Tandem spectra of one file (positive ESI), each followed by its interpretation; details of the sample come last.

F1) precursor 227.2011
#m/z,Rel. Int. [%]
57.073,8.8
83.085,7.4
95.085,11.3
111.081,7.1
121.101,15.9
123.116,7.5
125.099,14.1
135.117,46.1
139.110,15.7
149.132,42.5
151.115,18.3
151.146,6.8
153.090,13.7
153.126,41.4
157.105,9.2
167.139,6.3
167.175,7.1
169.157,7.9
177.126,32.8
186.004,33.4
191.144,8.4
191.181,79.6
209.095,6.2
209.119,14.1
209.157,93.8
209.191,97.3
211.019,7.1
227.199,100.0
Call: Losses from the precursor: H2O to 209.191, 2 H2O to 191.181. Low-mass fragments fit 83.085 C6H11+. No confident formula. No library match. Observed at 1323 s.

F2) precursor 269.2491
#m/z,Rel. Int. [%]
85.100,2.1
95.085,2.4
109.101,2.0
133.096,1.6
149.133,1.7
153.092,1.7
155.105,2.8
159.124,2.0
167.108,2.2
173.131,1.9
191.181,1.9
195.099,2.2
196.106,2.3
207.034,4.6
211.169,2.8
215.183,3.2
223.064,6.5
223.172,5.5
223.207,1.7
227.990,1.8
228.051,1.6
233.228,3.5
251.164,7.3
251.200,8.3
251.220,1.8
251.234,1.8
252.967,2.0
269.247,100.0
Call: Losses from the precursor: 2 H2O to 233.228, C2H6O to 223.207. No confident formula. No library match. Observed at 1329 s.

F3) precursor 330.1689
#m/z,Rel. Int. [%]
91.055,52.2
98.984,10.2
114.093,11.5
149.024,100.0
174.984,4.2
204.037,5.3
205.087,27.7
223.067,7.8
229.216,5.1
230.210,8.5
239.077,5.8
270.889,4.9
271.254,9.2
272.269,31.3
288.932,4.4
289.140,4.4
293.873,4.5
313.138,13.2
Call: Low-mass fragments fit 114.093 C6H12NO+, 91.055 C7H7+. Possible markers: 91.055 (benzyl or tropylium). No confident formula. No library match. Observed at 1332 s.

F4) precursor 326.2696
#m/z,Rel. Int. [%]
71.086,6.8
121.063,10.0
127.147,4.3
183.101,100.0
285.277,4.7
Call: Candidate ion formulas, none certain: C19H36NO3+ (score 0.50, explains 36%). Assuming C19H36NO3+: peaks explained: 183.101 C10H15O3+, 71.086 C5H11+. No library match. Observed at 1333 s.

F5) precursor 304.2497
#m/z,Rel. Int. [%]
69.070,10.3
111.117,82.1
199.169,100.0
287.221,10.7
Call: Likely 2,2,4-Trimethyl-1,3-pentadienol diisobutyrate, CC(C)C(=O)OCC(C)(C)C(OC(=O)C(C)C)C(C)C (C16H30O4, [M+NH4]+). Likely class: Carboxylic acids and derivatives. (p = 0.87). Observed at 1337 s.
Chance of each structure for C16H30O4 [M+NH4]+: 0.87 2,2,4-Trimethyl-1,3-pentadienol diisobutyrate, CC(C)C(=O)OCC(C)(C)C(OC(=O)C(C)C)C(C)C; 0.13 none of these
Fragment ions: m/z 69.070 C5H9+; m/z 111.117 C8H15+ (C8H19NO4 lost); m/z 199.169 C12H23O2+ (C4H11NO2 lost); m/z 287.221 C16H31O4+ (NH3 lost)

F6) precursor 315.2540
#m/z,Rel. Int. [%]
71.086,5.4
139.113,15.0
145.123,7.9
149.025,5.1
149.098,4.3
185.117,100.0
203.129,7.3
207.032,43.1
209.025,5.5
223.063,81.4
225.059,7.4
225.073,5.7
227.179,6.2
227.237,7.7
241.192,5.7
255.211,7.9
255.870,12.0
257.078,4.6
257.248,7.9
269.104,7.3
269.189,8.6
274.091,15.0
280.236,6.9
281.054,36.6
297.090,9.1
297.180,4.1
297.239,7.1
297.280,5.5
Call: Likely formula C18H34O4 ([M+H]+, ion C18H35O4+). Observed at 1342 s.

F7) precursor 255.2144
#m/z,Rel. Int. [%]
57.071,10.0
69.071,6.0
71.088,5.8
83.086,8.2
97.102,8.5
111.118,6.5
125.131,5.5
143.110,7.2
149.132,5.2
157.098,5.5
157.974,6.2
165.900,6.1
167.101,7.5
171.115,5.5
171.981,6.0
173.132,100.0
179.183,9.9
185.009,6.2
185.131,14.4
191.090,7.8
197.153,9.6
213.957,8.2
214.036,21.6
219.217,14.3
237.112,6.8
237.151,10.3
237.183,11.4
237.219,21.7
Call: Low-mass fragments fit 111.118 C8H15+, 97.102 C7H13+, 83.086 C6H11+, 69.071 C5H9+, 57.071 C4H9+. No confident formula. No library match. Observed at 1344 s.

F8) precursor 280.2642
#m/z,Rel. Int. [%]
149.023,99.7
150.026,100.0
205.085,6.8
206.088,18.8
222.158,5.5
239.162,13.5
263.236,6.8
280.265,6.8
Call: Ion formula probably C18H34NO+. The call may need more than this one scan. Some main peaks are unassigned, so the spectrum may be mixed. Observed at 1353 s.

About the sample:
Acquired on: TripleTOF 5600
Study design: Aspergillus sydowii was grown at optimal (1 M) and saturated (5.13 M) NaCl to study the metabolome under hypersaline stress. Culture supernatants were compared with their matching salt media controls without the fungus.
Sample: run type: blank; method: TripleTOF 5600+ positive, Phenyl-Hexyl nanoLC
Project: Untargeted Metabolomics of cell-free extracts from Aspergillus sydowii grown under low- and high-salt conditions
